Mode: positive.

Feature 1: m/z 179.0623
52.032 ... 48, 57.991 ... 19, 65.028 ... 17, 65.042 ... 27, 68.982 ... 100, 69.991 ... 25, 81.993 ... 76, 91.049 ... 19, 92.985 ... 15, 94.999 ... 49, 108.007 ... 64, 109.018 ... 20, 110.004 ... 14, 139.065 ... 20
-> Tentative composition C9H11N2S+. This scan alone may not settle the call. Some main peaks are unassigned, so the spectrum may be mixed. tR 78 s.

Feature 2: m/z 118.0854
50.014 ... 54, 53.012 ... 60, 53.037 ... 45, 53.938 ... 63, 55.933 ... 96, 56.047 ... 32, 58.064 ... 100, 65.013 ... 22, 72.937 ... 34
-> Tentative composition C5H12NO2+. Some main peaks are unassigned, so the spectrum may be mixed. tR 31 s.

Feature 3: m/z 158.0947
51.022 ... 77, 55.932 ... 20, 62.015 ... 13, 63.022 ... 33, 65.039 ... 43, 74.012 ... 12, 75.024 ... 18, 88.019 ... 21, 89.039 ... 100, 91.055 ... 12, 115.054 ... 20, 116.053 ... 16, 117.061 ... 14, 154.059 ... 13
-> Ranked ion formulas (unconfirmed): C11H12N+ 0.75. If right, neutral C11H11N, [M+H]+. If C11H12N+: assigned ions: 115.054 C9H7+, 91.055 C7H7+, 89.039 C7H5+, 65.039 C5H5+, 63.022 C5H3+, 51.022 C4H3+. tR 58 s.

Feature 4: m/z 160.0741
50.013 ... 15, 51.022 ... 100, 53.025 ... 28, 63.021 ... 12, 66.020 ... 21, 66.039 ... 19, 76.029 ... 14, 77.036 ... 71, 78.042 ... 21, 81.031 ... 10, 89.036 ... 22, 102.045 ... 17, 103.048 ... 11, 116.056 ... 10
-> Composition C10H10NO+; not identified further. This scan alone may not settle the call. Some main peaks are unassigned, so the spectrum may be mixed. tR 35 s.

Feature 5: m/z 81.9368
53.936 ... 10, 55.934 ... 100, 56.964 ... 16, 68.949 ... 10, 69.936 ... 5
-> Likely inorganic or metal-containing ion. (p = 0.80). tR 65 s.

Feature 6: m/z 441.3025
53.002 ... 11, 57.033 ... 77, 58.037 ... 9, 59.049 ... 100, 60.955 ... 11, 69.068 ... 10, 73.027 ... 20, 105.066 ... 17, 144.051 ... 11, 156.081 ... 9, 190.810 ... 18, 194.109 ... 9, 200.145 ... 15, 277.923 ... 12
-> Low-mass fragments fit 73.027 C3H5O2+, 69.068 C5H9+, 59.049 C3H7O+, 57.033 C3H5O+. tR 90 s.

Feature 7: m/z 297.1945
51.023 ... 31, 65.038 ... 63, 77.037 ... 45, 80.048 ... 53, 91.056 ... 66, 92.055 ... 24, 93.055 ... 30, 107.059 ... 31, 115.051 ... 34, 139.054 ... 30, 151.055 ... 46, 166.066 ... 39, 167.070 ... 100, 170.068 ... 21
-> Ion C19H25N2O+, likely [M+H]+ of C19H24N2O; structure open. (p = 0.89). tR 103 s.
Assigned peaks: 166.066 C12H8N+ (C7H17NO lost); 151.055 C12H7+ (C7H18N2O lost); 139.054 C11H7+ (C8H18N2O lost); 107.059 C6H7N2+ (C13H18O lost); 91.056 C7H7+; 80.048 C5H6N+; 77.037 C6H5+; 65.038 C5H5+; 51.023 C4H3+

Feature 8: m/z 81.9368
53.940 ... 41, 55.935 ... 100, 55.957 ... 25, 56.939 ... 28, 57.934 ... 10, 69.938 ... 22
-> Likely inorganic or metal-containing ion. (p = 0.80). tR 45 s.

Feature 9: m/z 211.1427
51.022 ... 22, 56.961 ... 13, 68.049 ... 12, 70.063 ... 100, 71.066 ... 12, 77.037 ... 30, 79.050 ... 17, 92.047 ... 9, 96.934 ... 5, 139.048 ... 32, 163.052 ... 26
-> Composition C11H19N2O2+; not identified further. This scan alone may not settle the call. Some main peaks are unassigned, so the spectrum may be mixed. tR 77 s.

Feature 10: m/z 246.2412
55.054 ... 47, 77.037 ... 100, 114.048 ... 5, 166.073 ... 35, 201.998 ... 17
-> Composition C14H32NO2+; not identified further. This scan alone may not settle the call. Some main peaks are unassigned, so the spectrum may be mixed. tR 103 s.

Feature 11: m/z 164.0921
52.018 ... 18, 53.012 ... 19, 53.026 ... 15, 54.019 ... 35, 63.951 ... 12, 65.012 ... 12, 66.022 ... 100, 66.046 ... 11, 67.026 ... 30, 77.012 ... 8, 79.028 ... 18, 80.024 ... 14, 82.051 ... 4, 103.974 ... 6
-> [M+H]+ of C7H9N5, probably 6-dimethylaminopurine, CN(C)c1ncnc2nc[nH]c12. (p = 0.86). tR 34 s.
Candidates for C7H9N5 [M+H]+, with the chance of each: 6-dimethylaminopurine, CN(C)c1ncnc2nc[nH]c12: 86%; not listed: 14%
Assigned peaks: 80.024 C3H2N3+ (C4H8N2 lost); 79.028 C4H3N2+ (C3H7N3 lost); 65.012 C3HN2+ (C4H9N3 lost); 53.012 C2HN2+ (C5H9N3 lost); 52.018 C3H2N+ (C4H8N4 lost)

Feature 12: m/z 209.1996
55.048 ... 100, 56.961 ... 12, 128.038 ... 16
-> Tentative composition C13H25N2+. This scan alone may not settle the call. Some main peaks are unassigned, so the spectrum may be mixed. tR 95 s.

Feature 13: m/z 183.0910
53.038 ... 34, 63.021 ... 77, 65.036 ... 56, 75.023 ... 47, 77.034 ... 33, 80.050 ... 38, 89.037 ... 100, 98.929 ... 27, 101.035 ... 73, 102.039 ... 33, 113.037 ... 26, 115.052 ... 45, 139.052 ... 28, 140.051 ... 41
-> Composition C12H11N2+; not identified further. This scan alone may not settle the call. Some main peaks are unassigned, so the spectrum may be mixed. tR 72 s.

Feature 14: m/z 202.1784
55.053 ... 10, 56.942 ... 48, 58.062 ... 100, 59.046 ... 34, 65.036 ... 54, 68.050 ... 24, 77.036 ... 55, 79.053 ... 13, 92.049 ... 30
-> Tentative composition C11H24NO2+. Some main peaks are unassigned, so the spectrum may be mixed. tR 32 s.

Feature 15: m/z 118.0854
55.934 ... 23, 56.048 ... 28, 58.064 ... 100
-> Composition C5H12NO2+; not identified further. (p = 0.92). tR 40 s.
Assigned peaks: 58.064 C3H8N+ (C2H4O2 lost)

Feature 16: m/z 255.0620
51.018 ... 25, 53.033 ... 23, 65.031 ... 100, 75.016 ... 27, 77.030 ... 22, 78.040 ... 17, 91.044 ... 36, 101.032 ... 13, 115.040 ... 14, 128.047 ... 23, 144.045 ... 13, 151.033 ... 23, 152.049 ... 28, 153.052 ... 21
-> Tentative composition C15H11O4+. This scan alone may not settle the call. Some main peaks are unassigned, so the spectrum may be mixed. tR 92 s.

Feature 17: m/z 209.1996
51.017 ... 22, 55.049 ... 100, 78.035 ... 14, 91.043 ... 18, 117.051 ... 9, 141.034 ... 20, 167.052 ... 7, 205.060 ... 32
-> Tentative composition C13H25N2+. This scan alone may not settle the call. Some main peaks are unassigned, so the spectrum may be mixed. tR 97 s.

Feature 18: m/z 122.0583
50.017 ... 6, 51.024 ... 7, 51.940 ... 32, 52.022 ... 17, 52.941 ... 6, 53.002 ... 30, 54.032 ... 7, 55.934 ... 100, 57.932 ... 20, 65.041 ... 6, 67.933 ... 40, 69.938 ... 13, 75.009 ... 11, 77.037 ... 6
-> Ion C7H8NO+, likely [M+H]+ of C7H7NO; structure open. Some main peaks are unassigned, so the spectrum may be mixed. tR 35 s.

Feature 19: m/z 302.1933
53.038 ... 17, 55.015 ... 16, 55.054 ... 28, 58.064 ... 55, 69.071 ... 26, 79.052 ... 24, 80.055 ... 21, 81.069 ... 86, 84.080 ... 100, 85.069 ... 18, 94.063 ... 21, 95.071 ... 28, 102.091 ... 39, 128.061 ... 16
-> Ion C15H28NO5+, likely [M+H]+ of C15H27NO5; structure open. (p = 0.77). tR 44 s.
Candidates for C15H27NO5 [M+H]+, with the chance of each: CC1(C)CC(OC(=O)CCC(=O)O)CC(C)(C)N1CCO: 11%; CC1(C)CC(O)CC(C)(C)N1CCOC(=O)CCC(=O)O: 4%; not listed: 85%
Assigned peaks: 102.091 C5H12NO+; 84.080 C5H10N+; 81.069 C6H9+; 69.071 C5H9+; 58.064 C3H8N+; 55.054 C4H7+; 53.038 C4H5+

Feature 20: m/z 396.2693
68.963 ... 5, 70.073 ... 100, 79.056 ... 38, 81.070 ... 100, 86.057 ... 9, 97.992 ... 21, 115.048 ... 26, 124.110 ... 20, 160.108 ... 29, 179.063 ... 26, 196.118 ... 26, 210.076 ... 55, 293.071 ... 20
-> Low-mass fragments fit 115.048 C4H7N2O2+, 81.070 C6H9+. tR 102 s.

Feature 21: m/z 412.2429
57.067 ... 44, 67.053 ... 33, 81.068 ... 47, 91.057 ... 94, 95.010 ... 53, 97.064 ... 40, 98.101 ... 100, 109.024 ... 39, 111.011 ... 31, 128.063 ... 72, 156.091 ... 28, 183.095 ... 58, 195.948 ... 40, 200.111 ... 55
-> Unassigned. tR 100 s.

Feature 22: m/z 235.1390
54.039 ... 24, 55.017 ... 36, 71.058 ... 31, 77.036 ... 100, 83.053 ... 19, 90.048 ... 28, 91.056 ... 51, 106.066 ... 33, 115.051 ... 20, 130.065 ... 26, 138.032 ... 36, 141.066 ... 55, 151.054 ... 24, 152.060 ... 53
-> Low-mass fragments fit 55.017 C3H3O+. tR 93 s.

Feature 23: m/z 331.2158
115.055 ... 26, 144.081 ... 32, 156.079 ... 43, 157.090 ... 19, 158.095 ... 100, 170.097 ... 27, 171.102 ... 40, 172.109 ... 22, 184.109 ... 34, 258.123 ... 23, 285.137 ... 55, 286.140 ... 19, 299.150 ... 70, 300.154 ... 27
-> Tentatively CN1C(=CC2=[N+](C)c3ccccc3C2(C)C)C(C)(C)c2ccccc21 (C23H27N2, [M]+). Some main peaks are unassigned, so the spectrum may be mixed. tR 106 s.

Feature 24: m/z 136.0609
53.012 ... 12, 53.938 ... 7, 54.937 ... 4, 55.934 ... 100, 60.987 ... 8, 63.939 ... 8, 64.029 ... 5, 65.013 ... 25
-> Tentative composition C5H6N5+. Some main peaks are unassigned, so the spectrum may be mixed. tR 50 s.

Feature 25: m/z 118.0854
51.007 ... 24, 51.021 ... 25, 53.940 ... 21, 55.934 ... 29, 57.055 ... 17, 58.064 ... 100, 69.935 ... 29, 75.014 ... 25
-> Composition C5H12NO2+; not identified further. This scan alone may not settle the call. Some main peaks are unassigned, so the spectrum may be mixed. tR 71 s.

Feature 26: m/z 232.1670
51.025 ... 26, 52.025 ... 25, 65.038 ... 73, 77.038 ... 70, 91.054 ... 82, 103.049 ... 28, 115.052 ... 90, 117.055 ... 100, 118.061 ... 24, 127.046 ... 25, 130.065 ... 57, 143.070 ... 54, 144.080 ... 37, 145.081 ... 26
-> Not annotated. tR 84 s.

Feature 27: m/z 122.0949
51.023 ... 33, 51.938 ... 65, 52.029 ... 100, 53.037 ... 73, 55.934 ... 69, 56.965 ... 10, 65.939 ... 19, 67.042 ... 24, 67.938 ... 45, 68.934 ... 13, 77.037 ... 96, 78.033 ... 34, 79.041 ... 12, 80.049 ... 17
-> Tentative composition C8H12N+. This scan alone may not settle the call. (p = 0.88). tR 44 s.
Assigned peaks: 80.049 C5H6N+ (C3H6 lost); 78.033 C5H4N+ (C3H8 lost); 77.037 C6H5+ (C2H7N lost); 53.037 C4H5+ (C4H7N lost); 51.023 C4H3+ (C4H9N lost)

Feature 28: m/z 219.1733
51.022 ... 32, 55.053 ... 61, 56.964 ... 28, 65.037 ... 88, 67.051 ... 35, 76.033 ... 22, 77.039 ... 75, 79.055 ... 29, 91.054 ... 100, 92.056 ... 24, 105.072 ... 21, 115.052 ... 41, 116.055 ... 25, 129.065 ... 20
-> Ion C15H23O+, likely [M+H]+ of C15H22O; structure open. This scan alone may not settle the call. (p = 0.87). tR 110 s.
Assigned peaks: 91.054 C7H7+ (C8H16O lost); 79.055 C6H7+ (C9H16O lost); 77.039 C6H5+ (C9H18O lost); 65.037 C5H5+ (C10H18O lost); 55.053 C4H7+ (C11H16O lost); 51.022 C4H3+ (C11H20O lost)

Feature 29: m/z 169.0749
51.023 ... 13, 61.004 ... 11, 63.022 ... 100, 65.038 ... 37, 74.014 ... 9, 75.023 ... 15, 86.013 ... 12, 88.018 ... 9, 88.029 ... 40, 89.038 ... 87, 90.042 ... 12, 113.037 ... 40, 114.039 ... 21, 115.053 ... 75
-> Tentatively Norharman, c1ccc2c(c1)[nH]c1cnccc12 (C11H8N2, [M+H]+). (p = 0.53). tR 66 s.
Candidates for C11H8N2 [M+H]+, with the chance of each: Norharman, c1ccc2c(c1)[nH]c1cnccc12: 53%; C1=Cc2c[nH]c3cccc(c23)C=N1: 4%; not listed: 43%
Assigned peaks: 115.053 C9H7+ (C2H2N2 lost); 113.037 C9H5+ (C2H4N2 lost); 89.038 C7H5+ (C4H4N2 lost); 65.038 C5H5+ (C6H4N2 lost); 63.022 C5H3+ (C6H6N2 lost); 51.023 C4H3+ (C7H6N2 lost)

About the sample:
Sample origin: Antarctic bacteria
Mass spectrometer: Agilent QTOF
Study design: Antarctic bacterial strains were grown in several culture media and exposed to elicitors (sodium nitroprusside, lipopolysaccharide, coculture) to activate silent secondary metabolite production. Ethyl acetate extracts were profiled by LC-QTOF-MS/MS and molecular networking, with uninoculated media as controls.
Treatment: lipopolysaccharide (LPS)
Medium: ISP4
Dataset: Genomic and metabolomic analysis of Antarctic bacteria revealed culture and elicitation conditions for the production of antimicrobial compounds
